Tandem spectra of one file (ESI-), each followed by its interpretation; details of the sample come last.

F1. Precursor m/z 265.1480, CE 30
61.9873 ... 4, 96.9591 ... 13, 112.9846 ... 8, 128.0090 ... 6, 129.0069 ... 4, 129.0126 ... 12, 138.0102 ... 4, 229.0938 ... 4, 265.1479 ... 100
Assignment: Composition C12H25O4S-; not identified further. The spectrum may be mixed. Retention 21.5 min.

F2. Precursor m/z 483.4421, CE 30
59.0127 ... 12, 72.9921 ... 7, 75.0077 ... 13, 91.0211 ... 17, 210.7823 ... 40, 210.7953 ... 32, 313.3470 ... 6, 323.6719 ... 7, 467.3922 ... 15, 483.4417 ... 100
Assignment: Peaks explained: 75.0077 C2H3O3-, 72.9921 C2HO3-. Ion formula probably C30H59O4-. The spectrum may be mixed. Retention 21.3 min.

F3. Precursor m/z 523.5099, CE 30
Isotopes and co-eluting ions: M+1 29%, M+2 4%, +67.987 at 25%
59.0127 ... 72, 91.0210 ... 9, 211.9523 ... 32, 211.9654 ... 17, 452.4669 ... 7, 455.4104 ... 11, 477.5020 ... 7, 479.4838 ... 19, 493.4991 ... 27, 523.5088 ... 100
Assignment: Precursor loses CH2O to 493.4991. Assigned ions: 493.4991 C33H65O2-, 59.0127 C2H3O2-. Ion formula probably C34H67O3-. Retention 21.4 min.

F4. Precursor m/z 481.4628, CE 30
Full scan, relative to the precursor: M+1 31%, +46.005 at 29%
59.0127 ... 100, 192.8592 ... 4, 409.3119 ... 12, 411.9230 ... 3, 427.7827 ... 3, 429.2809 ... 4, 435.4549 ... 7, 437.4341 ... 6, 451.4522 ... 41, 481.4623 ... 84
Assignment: Composition C31H61O3-; not identified further. Retention 21.2 min.

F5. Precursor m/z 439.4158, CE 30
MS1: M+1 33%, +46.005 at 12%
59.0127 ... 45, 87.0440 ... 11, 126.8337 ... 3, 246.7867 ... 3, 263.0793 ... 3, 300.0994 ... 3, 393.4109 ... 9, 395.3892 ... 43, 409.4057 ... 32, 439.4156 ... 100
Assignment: Composition C28H55O3-; not identified further. Retention 21.1 min.

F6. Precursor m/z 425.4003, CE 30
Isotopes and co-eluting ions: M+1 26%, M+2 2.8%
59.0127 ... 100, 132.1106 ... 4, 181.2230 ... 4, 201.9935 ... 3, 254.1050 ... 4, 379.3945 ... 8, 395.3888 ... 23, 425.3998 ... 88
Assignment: Precursor loses CH2O to 395.3888. Fragment formulas: 395.3888 C26H51O2-, 379.3945 C26H51O-. Composition C27H53O3-; not identified further. Retention 21.5 min.

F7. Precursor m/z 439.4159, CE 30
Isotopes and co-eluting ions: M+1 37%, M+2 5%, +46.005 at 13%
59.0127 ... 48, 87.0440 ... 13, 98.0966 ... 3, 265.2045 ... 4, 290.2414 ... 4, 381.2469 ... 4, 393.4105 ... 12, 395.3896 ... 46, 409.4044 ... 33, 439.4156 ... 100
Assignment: Precursor loses CH2O to 409.4044, CH2O2 to 393.4105. Main product ions: 409.4044 C27H53O2-, 395.3896 C26H51O2-. Composition C28H55O3-; not identified further. Retention 21.5 min.

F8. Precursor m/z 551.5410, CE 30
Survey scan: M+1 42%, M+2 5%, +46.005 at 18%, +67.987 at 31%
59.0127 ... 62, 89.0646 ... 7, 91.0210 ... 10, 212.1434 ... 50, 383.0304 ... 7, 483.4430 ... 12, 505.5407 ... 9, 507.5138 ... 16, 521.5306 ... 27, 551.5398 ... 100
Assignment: Fragments: 521.5306 C35H69O2-, 507.5138 C34H67O2-. Composition C36H71O3-; not identified further. Retention 21.3 min.

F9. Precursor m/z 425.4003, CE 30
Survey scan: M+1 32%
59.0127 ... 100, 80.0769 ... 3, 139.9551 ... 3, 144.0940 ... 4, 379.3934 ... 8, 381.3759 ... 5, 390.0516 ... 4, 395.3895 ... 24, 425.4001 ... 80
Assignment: Precursor loses CH2O to 395.3895. Composition C27H53O3-; not identified further. Retention 21.2 min.

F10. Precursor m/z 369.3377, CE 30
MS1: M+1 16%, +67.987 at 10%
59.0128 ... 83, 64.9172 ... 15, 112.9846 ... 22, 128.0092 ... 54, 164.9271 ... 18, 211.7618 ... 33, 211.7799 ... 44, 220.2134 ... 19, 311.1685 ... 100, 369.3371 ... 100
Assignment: Ion formula probably C23H45O3-. Much of the strong signal is not assigned to this ion. Retention 21.5 min.

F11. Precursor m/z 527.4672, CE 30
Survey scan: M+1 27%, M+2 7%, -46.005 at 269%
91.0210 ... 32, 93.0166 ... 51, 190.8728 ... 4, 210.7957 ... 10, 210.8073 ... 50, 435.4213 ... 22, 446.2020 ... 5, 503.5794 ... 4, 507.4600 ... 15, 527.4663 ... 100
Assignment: Ion formula probably C32H63O5-. Another ion of the same compound would help confirm this. Much of the strong signal is not assigned to this ion. Retention 21.2 min.

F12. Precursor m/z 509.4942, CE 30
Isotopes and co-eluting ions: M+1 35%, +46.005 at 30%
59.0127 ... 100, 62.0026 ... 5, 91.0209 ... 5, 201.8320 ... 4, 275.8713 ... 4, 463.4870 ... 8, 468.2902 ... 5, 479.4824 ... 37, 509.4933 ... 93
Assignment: Precursor loses CH2O to 479.4824. Peaks explained: 479.4824 C32H63O2-, 463.4870 C32H63O-. Ion formula probably C33H65O3-. Retention 21.2 min.

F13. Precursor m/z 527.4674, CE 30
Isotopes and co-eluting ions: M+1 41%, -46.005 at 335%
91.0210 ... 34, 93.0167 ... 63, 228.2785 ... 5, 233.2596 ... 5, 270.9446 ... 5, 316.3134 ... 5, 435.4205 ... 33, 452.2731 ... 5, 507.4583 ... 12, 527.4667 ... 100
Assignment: Ion formula probably C32H63O5-. Another ion of the same compound would help confirm this. Retention 21.5 min.

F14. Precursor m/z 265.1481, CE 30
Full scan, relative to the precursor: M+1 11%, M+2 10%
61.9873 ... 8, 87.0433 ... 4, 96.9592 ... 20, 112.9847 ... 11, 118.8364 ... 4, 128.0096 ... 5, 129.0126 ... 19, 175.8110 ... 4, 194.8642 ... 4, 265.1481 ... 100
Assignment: Composition C12H25O4S-; not identified further. Retention 21.2 min.

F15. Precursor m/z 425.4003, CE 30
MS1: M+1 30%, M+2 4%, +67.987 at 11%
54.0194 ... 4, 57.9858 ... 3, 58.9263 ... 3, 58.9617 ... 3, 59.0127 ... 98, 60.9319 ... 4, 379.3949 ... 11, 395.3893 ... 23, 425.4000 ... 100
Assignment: Precursor loses CH2O to 395.3893, CH2O2 to 379.3949. Peaks explained: 395.3893 C26H51O2-, 379.3949 C26H51O-. Composition C27H53O3-; not identified further. Retention 21.3 min.

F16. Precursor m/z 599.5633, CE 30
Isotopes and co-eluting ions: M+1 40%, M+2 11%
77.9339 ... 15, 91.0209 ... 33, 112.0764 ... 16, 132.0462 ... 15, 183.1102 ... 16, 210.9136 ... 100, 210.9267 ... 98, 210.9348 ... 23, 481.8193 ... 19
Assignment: Reads as inorganic or metal-containing ion. Retention 21.5 min.

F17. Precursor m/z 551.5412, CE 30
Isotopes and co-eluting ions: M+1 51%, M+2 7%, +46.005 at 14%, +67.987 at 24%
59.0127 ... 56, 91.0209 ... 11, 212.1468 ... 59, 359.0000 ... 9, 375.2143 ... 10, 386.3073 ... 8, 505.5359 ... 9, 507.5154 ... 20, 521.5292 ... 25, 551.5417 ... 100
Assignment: Precursor loses CH2O to 521.5292. Composition C36H71O3-; not identified further. This scan alone may not settle the call. Retention 21.1 min.

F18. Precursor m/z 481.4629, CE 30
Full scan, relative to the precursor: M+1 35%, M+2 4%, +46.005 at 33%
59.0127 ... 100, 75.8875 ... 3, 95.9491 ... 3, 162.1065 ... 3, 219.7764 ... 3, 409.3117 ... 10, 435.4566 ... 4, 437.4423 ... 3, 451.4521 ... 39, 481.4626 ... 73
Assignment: Precursor loses CH2O to 451.4521. Fragment formulas: 451.4521 C30H59O2-, 435.4566 C30H59O-. Composition C31H61O3-; not identified further. Retention 21.5 min.

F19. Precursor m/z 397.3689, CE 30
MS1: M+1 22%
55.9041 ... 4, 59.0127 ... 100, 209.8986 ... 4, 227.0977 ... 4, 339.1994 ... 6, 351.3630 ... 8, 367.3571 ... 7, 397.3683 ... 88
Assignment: Main product ions: 367.3571 C24H47O2-, 351.3630 C24H47O-. Composition C25H49O3-; not identified further. Retention 21.5 min.

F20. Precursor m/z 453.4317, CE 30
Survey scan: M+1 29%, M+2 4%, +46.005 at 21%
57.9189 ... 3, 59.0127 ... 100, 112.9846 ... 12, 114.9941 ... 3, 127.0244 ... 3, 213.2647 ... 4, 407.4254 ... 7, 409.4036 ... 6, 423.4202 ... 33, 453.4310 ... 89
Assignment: Precursor loses CH2O to 423.4202. Fragments: 423.4202 C28H55O2-, 409.4036 C27H53O2-, 407.4254 C28H55O-. Composition C29H57O3-; not identified further. Retention 21.4 min.

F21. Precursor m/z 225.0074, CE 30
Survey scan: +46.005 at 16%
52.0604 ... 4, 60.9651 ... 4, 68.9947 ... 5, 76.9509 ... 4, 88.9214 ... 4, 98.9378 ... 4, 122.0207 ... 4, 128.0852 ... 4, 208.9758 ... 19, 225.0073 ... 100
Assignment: Reads as inorganic or metal-containing ion. Retention 21.2 min.

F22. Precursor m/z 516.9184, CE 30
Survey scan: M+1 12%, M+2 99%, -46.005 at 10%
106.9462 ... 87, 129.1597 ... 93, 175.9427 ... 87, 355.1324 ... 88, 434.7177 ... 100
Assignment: Reads as inorganic or metal-containing ion. Retention 21.3 min.

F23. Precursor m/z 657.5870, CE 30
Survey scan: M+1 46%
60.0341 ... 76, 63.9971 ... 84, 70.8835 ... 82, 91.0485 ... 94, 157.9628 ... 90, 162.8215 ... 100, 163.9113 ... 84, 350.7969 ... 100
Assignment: Reads as inorganic or metal-containing ion. Retention 21.5 min.

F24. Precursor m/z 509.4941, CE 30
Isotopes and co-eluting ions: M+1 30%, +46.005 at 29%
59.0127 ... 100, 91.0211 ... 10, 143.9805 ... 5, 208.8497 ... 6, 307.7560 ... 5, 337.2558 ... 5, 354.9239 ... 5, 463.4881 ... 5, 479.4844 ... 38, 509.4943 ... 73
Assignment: Ion formula probably C33H65O3-. Retention 21.5 min.

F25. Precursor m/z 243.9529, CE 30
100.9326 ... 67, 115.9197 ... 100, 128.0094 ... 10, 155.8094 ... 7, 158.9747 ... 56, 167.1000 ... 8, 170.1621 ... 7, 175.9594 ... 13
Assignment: Reads as inorganic or metal-containing ion. Retention 21.1 min.

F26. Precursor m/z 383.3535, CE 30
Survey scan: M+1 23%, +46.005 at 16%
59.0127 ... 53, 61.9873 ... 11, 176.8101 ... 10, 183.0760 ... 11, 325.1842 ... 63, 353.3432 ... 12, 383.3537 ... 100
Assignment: Composition C24H47O3-; not identified further. Retention 21.3 min.

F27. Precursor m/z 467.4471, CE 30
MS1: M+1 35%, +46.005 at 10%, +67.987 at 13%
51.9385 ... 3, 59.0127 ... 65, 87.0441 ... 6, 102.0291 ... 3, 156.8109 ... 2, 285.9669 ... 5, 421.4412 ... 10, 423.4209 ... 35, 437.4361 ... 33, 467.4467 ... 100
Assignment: Precursor loses CH2O to 437.4361, CH2O2 to 421.4412. Peaks explained: 437.4361 C29H57O2-, 423.4209 C28H55O2-, 421.4412 C29H57O-, 87.0441 C4H7O2-. Composition C30H59O3-; not identified further. Class: Fatty Acyls. Retention 21.4 min.

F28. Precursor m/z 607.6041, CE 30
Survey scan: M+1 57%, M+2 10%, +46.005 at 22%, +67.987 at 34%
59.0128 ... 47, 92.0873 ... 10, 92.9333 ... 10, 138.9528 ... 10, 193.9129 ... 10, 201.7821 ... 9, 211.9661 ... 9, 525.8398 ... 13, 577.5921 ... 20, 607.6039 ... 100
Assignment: Reads as inorganic or metal-containing ion. Retention 21.2 min.

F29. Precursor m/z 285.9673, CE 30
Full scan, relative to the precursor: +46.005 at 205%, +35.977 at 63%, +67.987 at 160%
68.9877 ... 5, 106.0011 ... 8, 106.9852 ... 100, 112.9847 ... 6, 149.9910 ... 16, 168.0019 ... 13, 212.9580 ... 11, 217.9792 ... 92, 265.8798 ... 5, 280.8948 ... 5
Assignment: Reads as inorganic or metal-containing ion. Retention 21.1 min.

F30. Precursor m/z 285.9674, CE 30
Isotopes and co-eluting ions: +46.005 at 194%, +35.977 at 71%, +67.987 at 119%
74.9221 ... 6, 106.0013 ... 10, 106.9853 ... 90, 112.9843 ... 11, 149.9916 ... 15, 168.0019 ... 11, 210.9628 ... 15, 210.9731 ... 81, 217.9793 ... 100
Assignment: Reads as inorganic or metal-containing ion. Retention 21.5 min.

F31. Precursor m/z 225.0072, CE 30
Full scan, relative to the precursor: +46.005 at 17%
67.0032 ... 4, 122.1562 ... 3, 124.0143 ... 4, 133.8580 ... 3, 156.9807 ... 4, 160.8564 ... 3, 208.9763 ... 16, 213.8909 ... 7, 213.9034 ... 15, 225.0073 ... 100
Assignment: Reads as inorganic or metal-containing ion. Retention 21.4 min.

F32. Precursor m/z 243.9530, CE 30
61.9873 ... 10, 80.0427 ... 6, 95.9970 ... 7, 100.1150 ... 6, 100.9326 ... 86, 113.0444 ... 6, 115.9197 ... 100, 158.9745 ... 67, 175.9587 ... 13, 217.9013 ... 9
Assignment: Reads as inorganic or metal-containing ion. Retention 21.3 min.

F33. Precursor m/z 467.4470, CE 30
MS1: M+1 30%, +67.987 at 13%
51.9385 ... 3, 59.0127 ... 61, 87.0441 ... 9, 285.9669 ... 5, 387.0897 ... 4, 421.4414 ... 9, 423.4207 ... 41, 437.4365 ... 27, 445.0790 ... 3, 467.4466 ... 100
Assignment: Precursor loses CH2O to 437.4365, CH2O2 to 421.4414. Fragments: 437.4365 C29H57O2-, 423.4207 C28H55O2-, 421.4414 C29H57O-, 87.0441 C4H7O2-. Composition C30H59O3-; not identified further. Class: Fatty Acyls. Retention 21.2 min.

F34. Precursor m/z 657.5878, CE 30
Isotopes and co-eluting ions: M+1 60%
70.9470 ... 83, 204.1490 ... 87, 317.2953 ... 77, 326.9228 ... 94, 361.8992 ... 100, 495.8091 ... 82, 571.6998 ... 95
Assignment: Reads as inorganic or metal-containing ion. Retention 21.3 min.

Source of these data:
Mass spectrometer: Thermo Q Exactive HF-X Orbitrap
Preparation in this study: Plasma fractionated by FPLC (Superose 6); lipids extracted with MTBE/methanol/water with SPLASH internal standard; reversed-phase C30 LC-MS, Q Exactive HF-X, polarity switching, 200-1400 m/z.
Sample metadata: run type: pooled QC; method: reversed phase C30, polarity switching; chromatography: Reversed phase; Thermo Accucore C30 (150 x 2.1 mm, 2.6 µm); sample source: Plasma VLDL Fraction; material: Blood (plasma)
Dataset: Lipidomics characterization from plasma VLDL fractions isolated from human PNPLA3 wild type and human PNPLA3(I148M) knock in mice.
